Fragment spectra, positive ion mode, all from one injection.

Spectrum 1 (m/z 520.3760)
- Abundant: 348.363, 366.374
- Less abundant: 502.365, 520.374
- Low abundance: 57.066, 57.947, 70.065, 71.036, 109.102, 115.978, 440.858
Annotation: Probably LPE O-22:2, C27H54NO6P, as [M+H]+. Retention 7.8 min.
Peak assignments: m/z 70.065 C4H8N+; m/z 109.102 C8H13+; m/z 348.363 C24H46N+; m/z 366.374 C24H48NO+; m/z 502.365 C27H53NO5P+; m/z 520.374 precursor

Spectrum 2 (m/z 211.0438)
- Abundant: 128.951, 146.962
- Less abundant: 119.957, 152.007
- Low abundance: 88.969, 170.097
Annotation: Reads as inorganic or metal-containing ion. Retention 7.8 min.

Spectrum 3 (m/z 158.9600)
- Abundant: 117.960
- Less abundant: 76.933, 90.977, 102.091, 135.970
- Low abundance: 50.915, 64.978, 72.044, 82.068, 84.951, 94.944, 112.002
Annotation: Reads as inorganic or metal-containing ion. Retention 7.8 min.

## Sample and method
Organism or sample type: Homo sapiens
Acquired on: Q Exactive
Preparation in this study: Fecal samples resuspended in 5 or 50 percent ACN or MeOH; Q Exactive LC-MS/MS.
Extract: 5% acetonitrile
Material: feces
Title: Fecal characterization test dataset
